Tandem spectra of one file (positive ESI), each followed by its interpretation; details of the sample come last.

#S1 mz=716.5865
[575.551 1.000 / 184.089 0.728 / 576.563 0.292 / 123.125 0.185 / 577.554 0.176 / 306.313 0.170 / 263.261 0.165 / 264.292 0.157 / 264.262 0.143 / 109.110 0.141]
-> No confident formula. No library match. Retention time: 793 s.

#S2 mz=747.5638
[747.562 1.000 (precursor) / 184.073 0.442 / 605.549 0.210 / 603.546 0.092 / 606.548 0.073 / 604.540 0.062 (C35H75NO4P+ (loss of C5H5NO4)) / 181.083 0.044 / 386.169 0.043 (C18H29NO6P+) / 341.308 0.042 / 265.251 0.041 (C18H33O+)]
-> Best ion formula, uncertain: C40H80N2O8P+. (p = 0.61). Retention time: 730 s.

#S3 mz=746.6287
[184.087 1.000 (C13H12O+•) / 605.597 0.941 (C44H77+ (loss of C2H7NO6)) / 606.599 0.342 / 185.090 0.206 / 603.583 0.199 (C44H75+ (loss of C2H9NO6)) / 604.582 0.193 (C43H74N+ (loss of C3H10O6)) / 125.007 0.191 (C2H5O6+) / 339.310 0.124 / 557.903 0.124 / 341.339 0.121 (C22H45O2+)]
-> Best ion formula, uncertain: C46H84NO6+. Retention time: 741 s.

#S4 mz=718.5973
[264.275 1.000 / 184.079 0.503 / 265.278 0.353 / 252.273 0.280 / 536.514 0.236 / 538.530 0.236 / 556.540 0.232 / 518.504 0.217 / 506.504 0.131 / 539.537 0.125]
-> Precursor loses C6H10O5 to 556.540, C6H12O6 to 538.530. No confident formula. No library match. Retention time: 770 s.

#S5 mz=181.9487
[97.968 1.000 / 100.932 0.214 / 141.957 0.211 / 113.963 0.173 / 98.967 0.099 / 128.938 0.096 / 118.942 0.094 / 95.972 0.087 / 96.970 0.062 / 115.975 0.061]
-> Reads as inorganic or metal-containing ion. (p = 0.80). Retention time: 1011 s.

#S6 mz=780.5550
[184.073 1.000 (C5H15NO4P+) / 146.980 0.537 / 780.549 0.210 (precursor) / 598.486 0.204 / 597.486 0.190 / 716.439 0.172 / 575.511 0.167 / 129.100 0.157 / 576.510 0.149 / 387.288 0.128 (C25H39O3+)]
-> Best ion formula, uncertain: C44H79NO8P+. (p = 0.56). Retention time: 978 s.

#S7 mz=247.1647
[124.086 1.000 (C6H10N3+ (loss of C6H9N3)) / 148.085 0.348 (C8H10N3+ (loss of C4H9N3)) / 165.111 0.126 / 125.088 0.107 / 107.059 0.098 (C6H7N2+ (loss of C6H12N4)) / 149.088 0.058 / 189.111 0.042 (C10H13N4+ (loss of C2H6N2))]
-> Best ion formula, uncertain: C12H19N6+. (p = 0.74). Retention time: 974 s.

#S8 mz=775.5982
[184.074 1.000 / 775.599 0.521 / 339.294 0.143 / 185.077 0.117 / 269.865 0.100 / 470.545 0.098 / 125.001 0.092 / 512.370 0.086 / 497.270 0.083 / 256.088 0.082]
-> No confident formula. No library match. Retention time: 776 s.

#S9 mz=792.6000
[184.075 1.000 (C12H10NO+) / 792.602 0.430 (precursor) / 605.556 0.391 / 606.566 0.321 / 185.078 0.276 / 509.223 0.159 / 129.106 0.158 / 524.231 0.147 / 186.079 0.141 / 604.550 0.138]
-> Best ion formula, uncertain: C45H83N3O6P+. (p = 0.56). Retention time: 726 s.

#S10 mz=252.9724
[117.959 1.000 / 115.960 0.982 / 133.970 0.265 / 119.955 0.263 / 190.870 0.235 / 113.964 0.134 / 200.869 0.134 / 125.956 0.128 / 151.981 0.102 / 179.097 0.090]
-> Reads as inorganic or metal-containing ion. A better scan would help confirm this. (p = 0.76). Retention time: 981 s.

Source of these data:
Source: Homo sapiens
Mass spectrometer: maXis
Study design: Human gastrointestinal mucosal biopsies and stool were profiled by untargeted LC-MS metabolomics. Aqueous and organic extraction fractions were measured separately.
Method: aqueous extract, maXis
Material: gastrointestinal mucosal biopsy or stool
Title: Human dataset
Repository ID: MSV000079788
